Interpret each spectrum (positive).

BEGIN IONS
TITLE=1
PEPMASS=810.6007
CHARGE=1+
467.3725 100 C28H51O5+
483.3655 45
184.0733 42 C5H15NO4P+
712.5452 11 C44H75NO4P+ loss of C2H10O4
712.4849 10
695.5011 9 C40H72O7P+ loss of C6H13NO
116.0710 9 C5H10NO2+
189.1127 8 C9H17O4+
623.9633 7
438.3700 7 C23H53NO4P+
536.3950 7
173.1167 6 C9H17O3+
381.4005 6
84.9200 6
END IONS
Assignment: Ion C46H85NO8P+, likely [M+H]+ of C46H84NO8P; structure open. Class: Glycerophospholipids. RT 10.7 min.

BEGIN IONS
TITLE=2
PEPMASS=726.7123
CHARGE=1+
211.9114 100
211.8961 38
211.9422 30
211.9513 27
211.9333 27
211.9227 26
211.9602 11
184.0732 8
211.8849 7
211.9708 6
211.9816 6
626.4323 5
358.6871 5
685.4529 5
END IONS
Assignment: Tentative composition C49H92NO2+. This scan alone may not settle the call. Some main peaks are unassigned, so the spectrum may be mixed. RT 9.8 min.

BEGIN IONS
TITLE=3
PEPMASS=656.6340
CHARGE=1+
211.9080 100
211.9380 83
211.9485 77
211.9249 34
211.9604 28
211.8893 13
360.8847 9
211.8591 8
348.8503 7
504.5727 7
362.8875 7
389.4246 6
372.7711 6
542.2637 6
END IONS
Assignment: Likely inorganic or metal-containing ion. RT 10.3 min.

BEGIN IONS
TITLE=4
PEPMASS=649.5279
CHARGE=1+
312.3258 100 C20H42NO+
184.0734 46 C5H15NO4P+
338.3415 36 C22H44NO+
321.3153 12 C22H41O+
303.3050 8 C22H39+
185.0767 4
111.1171 4 C8H15+
97.1015 4
149.1325 3
57.0705 2
69.0704 2
95.0860 1
109.1015 1
97.0653 1
END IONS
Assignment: Ion C35H74N2O6P+, likely [M+H]+ of C35H73N2O6P; structure open. RT 9.3 min.

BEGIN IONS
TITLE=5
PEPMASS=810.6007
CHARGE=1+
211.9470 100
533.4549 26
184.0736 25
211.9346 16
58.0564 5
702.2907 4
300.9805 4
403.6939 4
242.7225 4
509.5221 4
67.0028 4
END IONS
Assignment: The ion is C46H85NO8P+. Some main peaks are unassigned, so the spectrum may be mixed. RT 9.0 min.

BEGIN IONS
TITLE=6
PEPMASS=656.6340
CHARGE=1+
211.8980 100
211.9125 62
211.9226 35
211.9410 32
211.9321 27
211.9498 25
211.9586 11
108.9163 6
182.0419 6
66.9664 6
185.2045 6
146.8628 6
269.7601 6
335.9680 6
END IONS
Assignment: Likely inorganic or metal-containing ion. RT 11.1 min.

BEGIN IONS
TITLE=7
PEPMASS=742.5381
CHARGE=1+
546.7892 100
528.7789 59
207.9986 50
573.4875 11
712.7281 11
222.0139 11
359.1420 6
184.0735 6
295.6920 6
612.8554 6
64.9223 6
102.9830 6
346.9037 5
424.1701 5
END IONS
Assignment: Tentative composition C41H77NO8P+. Some main peaks are unassigned, so the spectrum may be mixed. RT 10.6 min.

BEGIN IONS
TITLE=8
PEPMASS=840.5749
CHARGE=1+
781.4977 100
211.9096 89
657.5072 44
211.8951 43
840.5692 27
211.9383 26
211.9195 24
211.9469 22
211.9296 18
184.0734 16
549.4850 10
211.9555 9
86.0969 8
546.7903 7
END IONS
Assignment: Tentative composition C46H83NO10P+. The call may need more than this one scan. Some main peaks are unassigned, so the spectrum may be mixed. RT 11.1 min.

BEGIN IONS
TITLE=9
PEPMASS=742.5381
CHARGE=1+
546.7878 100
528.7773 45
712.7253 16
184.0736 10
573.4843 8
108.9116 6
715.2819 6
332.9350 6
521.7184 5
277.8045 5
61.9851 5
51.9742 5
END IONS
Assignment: Tentative composition C41H77NO8P+. Some main peaks are unassigned, so the spectrum may be mixed. RT 9.1 min.

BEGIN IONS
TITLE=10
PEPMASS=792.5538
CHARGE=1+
672.5126 100 C41H71NO4P+ loss of C4H8O4
211.9091 44
613.4396 33 C38H62O4P+ loss of C7H17NO4
184.0734 31 C5H15NO4P+
211.8950 16
211.9297 9
211.9384 9
211.9197 9
211.9470 9
211.9556 4
612.4340 3
211.8853 3
86.0968 3
724.4838 3
END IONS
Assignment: Ion C45H79NO8P+, likely [M+H]+ of C45H78NO8P; structure open. This scan alone may not settle the call. RT 10.0 min.

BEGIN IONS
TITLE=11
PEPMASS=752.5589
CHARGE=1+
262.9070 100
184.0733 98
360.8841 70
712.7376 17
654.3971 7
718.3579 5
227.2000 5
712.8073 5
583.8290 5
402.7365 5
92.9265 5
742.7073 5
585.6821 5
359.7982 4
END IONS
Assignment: Tentative composition C43H79NO7P+. This scan alone may not settle the call. Some main peaks are unassigned, so the spectrum may be mixed. RT 9.8 min.

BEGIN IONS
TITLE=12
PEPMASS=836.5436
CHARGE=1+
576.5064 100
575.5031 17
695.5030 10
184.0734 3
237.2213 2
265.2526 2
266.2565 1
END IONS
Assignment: Tentative composition C46H79NO10P+. RT 11.1 min.

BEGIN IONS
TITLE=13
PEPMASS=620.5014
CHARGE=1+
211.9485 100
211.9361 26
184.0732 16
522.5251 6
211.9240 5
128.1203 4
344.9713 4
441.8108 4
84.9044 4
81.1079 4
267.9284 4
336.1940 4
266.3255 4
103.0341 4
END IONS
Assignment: Likely inorganic or metal-containing ion. RT 9.2 min.

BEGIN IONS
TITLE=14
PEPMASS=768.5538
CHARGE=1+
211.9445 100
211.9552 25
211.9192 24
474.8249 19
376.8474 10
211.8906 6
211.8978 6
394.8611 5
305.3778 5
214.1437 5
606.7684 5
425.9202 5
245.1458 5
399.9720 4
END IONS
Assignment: Tentative composition C43H79NO8P+. Some main peaks are unassigned, so the spectrum may be mixed. RT 9.2 min.

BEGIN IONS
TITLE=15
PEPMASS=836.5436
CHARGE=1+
184.0733 100 C5H15NO4P+
713.1361 16
836.5381 15 precursor
345.1427 5
185.0770 5
140.8208 5
455.0435 5
62.0335 4
64.9933 4
707.7242 4
205.1806 4
374.2290 4
422.4677 4
130.9840 3
END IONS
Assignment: Probably PC 38:7;O2, C46H78NO10P, as [M+H]+. RT 9.4 min.

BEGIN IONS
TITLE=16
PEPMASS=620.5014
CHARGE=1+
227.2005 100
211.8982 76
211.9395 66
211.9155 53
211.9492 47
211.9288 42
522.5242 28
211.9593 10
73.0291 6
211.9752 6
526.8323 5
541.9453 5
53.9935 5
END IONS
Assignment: Probably CerP 34:0;O2, C34H70NO6P, as [M+H]+. Some main peaks are unassigned, so the spectrum may be mixed. RT 10.8 min.

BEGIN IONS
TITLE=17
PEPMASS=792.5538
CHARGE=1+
184.0734 100 C5H15NO4P+
549.4879 34 C35H65O4+
146.0450 4
170.0576 3
712.8569 1
END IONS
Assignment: Tentative composition C45H79NO8P+. Class: Glycerophospholipids. RT 11.1 min.

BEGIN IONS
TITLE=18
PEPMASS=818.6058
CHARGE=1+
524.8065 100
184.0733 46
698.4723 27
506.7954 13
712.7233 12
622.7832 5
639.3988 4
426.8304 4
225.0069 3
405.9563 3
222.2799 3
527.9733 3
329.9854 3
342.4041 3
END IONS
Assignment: Tentative composition C48H85NO7P+. Some main peaks are unassigned, so the spectrum may be mixed. RT 10.0 min.

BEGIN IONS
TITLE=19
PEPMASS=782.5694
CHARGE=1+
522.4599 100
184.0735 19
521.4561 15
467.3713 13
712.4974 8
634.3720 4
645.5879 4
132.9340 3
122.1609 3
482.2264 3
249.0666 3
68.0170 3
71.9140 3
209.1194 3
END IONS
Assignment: The ion is C44H81NO8P+. RT 9.4 min.

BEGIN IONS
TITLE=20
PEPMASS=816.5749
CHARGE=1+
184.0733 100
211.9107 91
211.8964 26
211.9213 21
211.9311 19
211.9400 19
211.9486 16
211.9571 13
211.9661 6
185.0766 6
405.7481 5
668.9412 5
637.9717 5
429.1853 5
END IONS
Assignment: Tentative composition C44H83NO10P+. This scan alone may not settle the call. Some main peaks are unassigned, so the spectrum may be mixed. RT 9.3 min.

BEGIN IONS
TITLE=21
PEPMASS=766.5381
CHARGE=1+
467.3729 100 C28H51O5+
170.0578 87 C4H13NO4P+
72.0813 24 C4H10N+
712.5496 23
550.4799 21
483.3687 11
597.4736 11
636.4259 10
422.8457 7
71.0735 7
438.3689 7
507.8578 6
367.2858 6
203.9747 6
END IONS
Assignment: [M+H]+ of C43H76NO8P; a weak lead is CCC=CCC=CCC=CCC=CCCCCC(=O)OC(COC(=O)CCCCCCCC=CCCCCCCCC)COP(=O)(O)OCCN(C)C or something close to it. Class: Glycerophospholipids. RT 10.4 min.

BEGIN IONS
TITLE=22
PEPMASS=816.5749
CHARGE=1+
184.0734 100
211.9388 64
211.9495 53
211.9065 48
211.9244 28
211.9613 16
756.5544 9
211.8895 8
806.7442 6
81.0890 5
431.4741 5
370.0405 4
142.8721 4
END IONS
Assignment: Tentative composition C44H83NO10P+. This scan alone may not settle the call. Some main peaks are unassigned, so the spectrum may be mixed. RT 10.5 min.

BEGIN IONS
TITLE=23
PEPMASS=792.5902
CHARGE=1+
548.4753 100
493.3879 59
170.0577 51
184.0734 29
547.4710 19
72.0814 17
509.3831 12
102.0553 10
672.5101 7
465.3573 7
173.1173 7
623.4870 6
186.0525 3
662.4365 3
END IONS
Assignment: Tentative composition C46H83NO7P+. RT 10.4 min.

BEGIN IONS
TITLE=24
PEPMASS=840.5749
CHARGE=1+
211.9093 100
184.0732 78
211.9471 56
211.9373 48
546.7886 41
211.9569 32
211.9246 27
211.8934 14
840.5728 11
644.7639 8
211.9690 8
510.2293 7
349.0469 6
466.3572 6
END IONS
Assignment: Tentative composition C46H83NO10P+. Some main peaks are unassigned, so the spectrum may be mixed. RT 9.5 min.

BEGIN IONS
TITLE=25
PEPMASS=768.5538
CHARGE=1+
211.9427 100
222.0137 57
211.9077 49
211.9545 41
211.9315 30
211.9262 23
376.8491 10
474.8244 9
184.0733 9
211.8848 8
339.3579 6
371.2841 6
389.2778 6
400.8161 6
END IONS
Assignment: Tentative composition C43H79NO8P+. Some main peaks are unassigned, so the spectrum may be mixed. RT 10.4 min.

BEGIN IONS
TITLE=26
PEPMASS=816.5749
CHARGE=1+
184.0733 100 C5H15NO4P+
211.9061 26
756.5532 12 C42H79NO8P+ loss of C2H4O2
211.9411 10
816.5754 9 precursor
211.9314 8
211.9502 8
211.9201 6
211.8911 4
211.9590 2
414.1296 1
347.1750 1
641.8987 1
679.3669 1
END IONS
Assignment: Tentatively the lipid PS 38:2 (C44H82NO10P, [M+H]+). The call may need more than this one scan. RT 10.1 min.

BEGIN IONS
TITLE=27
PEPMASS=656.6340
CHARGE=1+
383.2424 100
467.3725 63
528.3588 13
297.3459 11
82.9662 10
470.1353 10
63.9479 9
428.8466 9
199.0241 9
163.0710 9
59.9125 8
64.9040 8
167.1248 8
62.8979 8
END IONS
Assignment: Likely inorganic or metal-containing ion. This scan alone may not settle the call. RT 9.4 min.

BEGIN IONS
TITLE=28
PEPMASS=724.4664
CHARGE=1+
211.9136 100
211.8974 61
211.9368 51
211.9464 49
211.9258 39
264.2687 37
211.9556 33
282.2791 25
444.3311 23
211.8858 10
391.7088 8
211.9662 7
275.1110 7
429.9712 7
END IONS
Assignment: Tentative composition C36H70NO11S+. Some main peaks are unassigned, so the spectrum may be mixed. RT 9.3 min.

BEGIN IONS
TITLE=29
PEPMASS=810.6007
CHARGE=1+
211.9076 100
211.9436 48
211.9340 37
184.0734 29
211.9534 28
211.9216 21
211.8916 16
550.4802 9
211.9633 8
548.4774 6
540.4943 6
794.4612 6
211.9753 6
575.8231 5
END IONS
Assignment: The ion is C46H85NO8P+. Some main peaks are unassigned, so the spectrum may be mixed. RT 9.8 min.

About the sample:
Sample origin: Saccharomyces cerevisiae
MS platform: Q Exactive
Method: LC-MS PRM, Q Exactive HF, C18 reverse phase
Material: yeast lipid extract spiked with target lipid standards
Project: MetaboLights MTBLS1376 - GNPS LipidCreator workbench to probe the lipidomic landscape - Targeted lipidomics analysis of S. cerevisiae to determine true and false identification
